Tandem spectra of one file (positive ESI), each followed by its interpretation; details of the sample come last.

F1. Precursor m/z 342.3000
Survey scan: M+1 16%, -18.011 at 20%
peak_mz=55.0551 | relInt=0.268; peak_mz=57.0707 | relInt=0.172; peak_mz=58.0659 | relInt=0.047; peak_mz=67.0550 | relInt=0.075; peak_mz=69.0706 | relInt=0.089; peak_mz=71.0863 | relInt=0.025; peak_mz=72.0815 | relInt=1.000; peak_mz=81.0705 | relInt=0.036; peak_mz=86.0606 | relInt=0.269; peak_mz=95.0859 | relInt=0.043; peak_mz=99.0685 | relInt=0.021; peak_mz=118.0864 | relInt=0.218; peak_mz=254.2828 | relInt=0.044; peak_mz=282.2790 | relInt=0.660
Likely formula C20H39NO3 ([M+H]+, ion C20H40NO3+). Likely class: Carboxylic acids and derivatives. Confidence 0.85. RT = 10.5 min Collision energy 60.
Assigned peaks: m/z 55.0551 C4H7+ | m/z 57.0707 C4H9+ | m/z 58.0659 C3H8N+ | m/z 67.0550 C5H7+ | m/z 69.0706 C5H9+ | m/z 72.0815 C4H10N+ | m/z 86.0606 C4H8NO+ | m/z 95.0859 C7H11+ | m/z 118.0864 C5H12NO2+

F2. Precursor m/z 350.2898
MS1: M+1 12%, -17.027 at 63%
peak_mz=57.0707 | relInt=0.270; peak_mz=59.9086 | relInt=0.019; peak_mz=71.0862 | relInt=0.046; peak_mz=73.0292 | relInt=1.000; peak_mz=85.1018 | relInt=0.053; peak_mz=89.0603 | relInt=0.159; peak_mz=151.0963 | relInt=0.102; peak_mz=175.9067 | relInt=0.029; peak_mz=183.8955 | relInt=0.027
Likely formula C18H36O5 ([M+NH4]+, ion C18H40NO5+). Likely class: Carboxylic acids and derivatives. Confidence 0.83. RT = 10.5 min Collision energy 60.
Ranked candidates for C18H36O5 [M+NH4]+: CCCCCCCCCCCOCCOCCOCCOC=O (in silico) (0.19) | not listed (0.81)
Assigned peaks: m/z 57.0707 C4H9+ | m/z 71.0862 C5H11+ | m/z 73.0292 C3H5O2+ | m/z 85.1018 C6H13+ | m/z 151.0963 C6H15O4+

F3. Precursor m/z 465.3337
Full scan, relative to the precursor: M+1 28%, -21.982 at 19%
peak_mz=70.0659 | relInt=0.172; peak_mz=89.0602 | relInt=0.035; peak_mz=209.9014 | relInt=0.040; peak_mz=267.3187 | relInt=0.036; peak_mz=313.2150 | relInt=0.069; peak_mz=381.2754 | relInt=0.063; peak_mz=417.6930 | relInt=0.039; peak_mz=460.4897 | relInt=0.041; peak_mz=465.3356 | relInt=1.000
Fragments with one fitting formula: 89.0602 C4H9O2+, 70.0659 C4H8N+. RT = 10.5 min Collision energy 60.

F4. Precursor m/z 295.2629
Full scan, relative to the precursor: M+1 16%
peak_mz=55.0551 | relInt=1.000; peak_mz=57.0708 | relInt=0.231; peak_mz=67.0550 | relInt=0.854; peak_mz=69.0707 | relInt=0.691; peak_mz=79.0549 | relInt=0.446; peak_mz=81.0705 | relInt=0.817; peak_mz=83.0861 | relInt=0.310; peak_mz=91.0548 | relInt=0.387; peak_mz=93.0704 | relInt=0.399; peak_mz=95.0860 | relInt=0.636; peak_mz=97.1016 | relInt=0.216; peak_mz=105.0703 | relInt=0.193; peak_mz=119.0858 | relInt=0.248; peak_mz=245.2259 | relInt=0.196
Tentatively the lipid FA 18:1;O methyl ester (C19H36O3, [M+H-H2O]+). Confidence 0.65. RT = 10.6 min Collision energy 60.
Assigned peaks: m/z 55.0551 C4H7+ | m/z 57.0708 C4H9+ | m/z 67.0550 C5H7+ | m/z 69.0707 C5H9+ | m/z 79.0549 C6H7+ | m/z 81.0705 C6H9+ | m/z 83.0861 C6H11+ | m/z 91.0548 C7H7+ | m/z 93.0704 C7H9+ | m/z 95.0860 C7H11+ | m/z 97.1016 C7H13+ | m/z 105.0703 C8H9+ | m/z 119.0858 C9H11+

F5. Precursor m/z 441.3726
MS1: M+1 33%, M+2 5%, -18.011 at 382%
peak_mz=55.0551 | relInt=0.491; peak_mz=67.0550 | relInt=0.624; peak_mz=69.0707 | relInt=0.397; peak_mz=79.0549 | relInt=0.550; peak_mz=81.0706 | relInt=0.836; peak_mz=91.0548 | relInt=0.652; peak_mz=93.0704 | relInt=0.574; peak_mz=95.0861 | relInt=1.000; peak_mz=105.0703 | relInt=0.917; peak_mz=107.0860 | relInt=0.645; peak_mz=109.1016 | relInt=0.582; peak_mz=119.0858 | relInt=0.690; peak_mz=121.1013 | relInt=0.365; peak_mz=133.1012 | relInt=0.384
Likely formula C30H48O2 ([M+H]+, ion C30H49O2+). Likely class: Prenol lipids. Confidence 0.81. RT = 10.8 min Collision energy 60.
Ranked candidates for C30H48O2 [M+H]+: Soyaspongenol C, CC1(C)C=CC2(C)CCC3(C)C(=CCC4C5(C)CCC(O)C(C)(CO)C5CCC43C)C2C1 (0.08) | betulone, C=C(C)C1CCC2(CO)CCC3(C)C(CCC4C5(C)CCC(=O)C(C)(C)C5CCC43C)C12 (0.08) | allobetulone, CC1(C)CCC23CCC4(C)C(CCC5C6(C)CCC(=O)C(C)(C)C6CCC54C)C2C1OC3 (0.06) | not listed (0.78)
Assigned peaks: m/z 55.0551 C4H7+ | m/z 67.0550 C5H7+ | m/z 69.0707 C5H9+ | m/z 79.0549 C6H7+ | m/z 81.0706 C6H9+ | m/z 91.0548 C7H7+ | m/z 93.0704 C7H9+ | m/z 95.0861 C7H11+ | m/z 105.0703 C8H9+ | m/z 107.0860 C8H11+ | m/z 109.1016 C8H13+ | m/z 119.0858 C9H11+ | m/z 121.1013 C9H13+ | m/z 133.1012 C10H13+

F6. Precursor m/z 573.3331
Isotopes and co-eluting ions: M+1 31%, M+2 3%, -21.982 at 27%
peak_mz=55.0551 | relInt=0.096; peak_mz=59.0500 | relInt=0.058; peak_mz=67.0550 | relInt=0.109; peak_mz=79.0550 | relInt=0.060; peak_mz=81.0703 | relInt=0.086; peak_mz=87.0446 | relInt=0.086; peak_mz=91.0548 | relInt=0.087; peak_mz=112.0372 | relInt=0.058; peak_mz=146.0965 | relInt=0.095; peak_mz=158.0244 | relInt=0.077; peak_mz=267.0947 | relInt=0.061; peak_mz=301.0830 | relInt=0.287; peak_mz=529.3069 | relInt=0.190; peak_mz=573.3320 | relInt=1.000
Fragments with one fitting formula: 91.0548 C7H7+, 87.0446 C4H7O2+, 81.0703 C6H9+, 79.0550 C6H7+, 67.0550 C5H7+. RT = 10.8 min Collision energy 60.

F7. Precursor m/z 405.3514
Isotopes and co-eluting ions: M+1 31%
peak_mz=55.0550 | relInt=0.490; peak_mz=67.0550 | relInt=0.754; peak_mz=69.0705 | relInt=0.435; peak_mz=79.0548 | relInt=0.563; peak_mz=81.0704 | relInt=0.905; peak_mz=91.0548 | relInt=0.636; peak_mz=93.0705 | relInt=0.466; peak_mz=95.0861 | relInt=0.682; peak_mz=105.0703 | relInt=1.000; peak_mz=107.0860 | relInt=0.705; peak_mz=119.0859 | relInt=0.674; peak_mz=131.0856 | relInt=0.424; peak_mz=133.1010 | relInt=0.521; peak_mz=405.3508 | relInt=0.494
Ion formula probably C30H45+. Confidence 0.89. RT = 10.9 min Collision energy 60.
Assigned peaks: m/z 55.0550 C4H7+ | m/z 67.0550 C5H7+ | m/z 69.0705 C5H9+ | m/z 79.0548 C6H7+ | m/z 81.0704 C6H9+ | m/z 91.0548 C7H7+ | m/z 93.0705 C7H9+ | m/z 95.0861 C7H11+ | m/z 105.0703 C8H9+ | m/z 107.0860 C8H11+ | m/z 119.0859 C9H11+ | m/z 131.0856 C10H11+ | m/z 133.1010 C10H13+ | m/z 405.3508 precursor

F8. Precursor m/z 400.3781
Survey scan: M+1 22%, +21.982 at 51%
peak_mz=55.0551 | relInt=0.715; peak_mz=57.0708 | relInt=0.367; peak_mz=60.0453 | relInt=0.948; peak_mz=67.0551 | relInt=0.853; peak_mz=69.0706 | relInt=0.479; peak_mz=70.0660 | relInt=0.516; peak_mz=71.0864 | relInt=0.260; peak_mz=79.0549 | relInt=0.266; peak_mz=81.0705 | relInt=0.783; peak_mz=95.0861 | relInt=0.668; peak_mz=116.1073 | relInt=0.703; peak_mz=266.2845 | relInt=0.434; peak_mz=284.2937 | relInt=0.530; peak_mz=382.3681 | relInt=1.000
Ion formula C24H50NO3+; adduct and structure open. Likely class: Sphingolipids. Confidence 1.00. RT = 11.7 min Collision energy 60.
Assigned peaks: m/z 55.0551 C4H7+ | m/z 57.0708 C4H9+ | m/z 60.0453 C2H6NO+ | m/z 67.0551 C5H7+ | m/z 69.0706 C5H9+ | m/z 70.0660 C4H8N+ | m/z 71.0864 C5H11+ | m/z 79.0549 C6H7+ | m/z 81.0705 C6H9+ | m/z 95.0861 C7H11+ | m/z 116.1073 C6H14NO+ | m/z 266.2845 C18H36N+

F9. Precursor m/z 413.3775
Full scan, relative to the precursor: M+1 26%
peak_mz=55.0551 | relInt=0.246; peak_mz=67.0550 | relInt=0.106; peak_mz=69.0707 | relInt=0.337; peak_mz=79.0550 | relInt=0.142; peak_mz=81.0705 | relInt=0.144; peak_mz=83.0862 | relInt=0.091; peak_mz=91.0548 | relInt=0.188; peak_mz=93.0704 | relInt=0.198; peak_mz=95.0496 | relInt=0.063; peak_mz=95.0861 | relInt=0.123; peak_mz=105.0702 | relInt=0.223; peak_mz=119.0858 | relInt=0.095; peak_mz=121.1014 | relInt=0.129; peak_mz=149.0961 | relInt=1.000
Ion formula probably C29H49O+. Confidence 0.56. RT = 12.0 min Collision energy 60.
Ranked candidates for C29H48O [M+H]+: 2,5,7,8-tetramethyl-2-(4,8,12-trimethyltridecyl)chromene, Cc1cc(C)c2c(c1C)OC(C)(CCCC(C)CCCC(C)CCCC(C)C)C=C2 (in silico) (0.10) | C=Cc1cc(C)c2c(c1)CCC(C)(CCCC(C)CCCC(C)CCCC(C)C)O2 (0.03) | Cc1c(C)c(C)c2c(c1C)CC=C(CCCC(C)CCCC(C)CCCC(C)C)O2 (0.03) | not listed (0.84)
Assigned peaks: m/z 55.0551 C4H7+ | m/z 67.0550 C5H7+ | m/z 69.0707 C5H9+ | m/z 79.0550 C6H7+ | m/z 81.0705 C6H9+ | m/z 83.0862 C6H11+ | m/z 91.0548 C7H7+ | m/z 93.0704 C7H9+ | m/z 95.0496 C6H7O+ | m/z 95.0861 C7H11+ | m/z 105.0702 C8H9+ | m/z 119.0858 C9H11+ | m/z 121.1014 C9H13+ | m/z 149.0961 C10H13O+

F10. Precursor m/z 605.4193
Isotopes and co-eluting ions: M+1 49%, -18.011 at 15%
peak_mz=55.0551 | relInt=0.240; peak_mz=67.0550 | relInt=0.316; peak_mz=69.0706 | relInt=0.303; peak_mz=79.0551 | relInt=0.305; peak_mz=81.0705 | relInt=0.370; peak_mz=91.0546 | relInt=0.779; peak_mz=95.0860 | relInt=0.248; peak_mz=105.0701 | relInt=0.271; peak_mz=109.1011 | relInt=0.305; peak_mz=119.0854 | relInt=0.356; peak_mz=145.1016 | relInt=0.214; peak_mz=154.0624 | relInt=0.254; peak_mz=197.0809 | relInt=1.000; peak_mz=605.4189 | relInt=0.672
Fragments with one fitting formula: 145.1016 C11H13+, 105.0701 C8H9+, 95.0860 C7H11+, 91.0546 C7H7+, 81.0705 C6H9+, 69.0706 C5H9+, 67.0550 C5H7+. RT = 12.6 min Collision energy 60.

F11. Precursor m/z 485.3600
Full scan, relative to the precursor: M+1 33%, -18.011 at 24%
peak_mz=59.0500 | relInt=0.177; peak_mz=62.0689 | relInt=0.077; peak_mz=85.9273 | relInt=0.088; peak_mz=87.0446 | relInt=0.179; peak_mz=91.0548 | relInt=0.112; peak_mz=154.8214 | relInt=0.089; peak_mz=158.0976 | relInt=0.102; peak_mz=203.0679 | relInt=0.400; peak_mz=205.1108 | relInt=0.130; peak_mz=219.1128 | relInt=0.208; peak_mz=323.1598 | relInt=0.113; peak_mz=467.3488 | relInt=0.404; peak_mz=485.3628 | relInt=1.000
Fragments with one fitting formula: 91.0548 C7H7+, 87.0446 C4H7O2+. RT = 13.0 min Collision energy 60.

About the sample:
Species: Rattus norvegicus
MS platform: Thermo Q Exactive Orbitrap
Preparation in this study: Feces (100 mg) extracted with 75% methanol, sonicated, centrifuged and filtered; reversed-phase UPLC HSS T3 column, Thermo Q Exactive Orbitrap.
Material: feces
Dose: 100 mg/kg body weight
Health: CCl4-induced liver fibrosis
Time: 2 weeks
Sample metadata: treatment: 40% CCl4 + corn oil(Two times each week)
Project: Bashaga Mongolian medicine anti-liver based on ' intestinal flora-tryptophan metabolism-liver axis ' Study on the mechanism of fiber action
Repository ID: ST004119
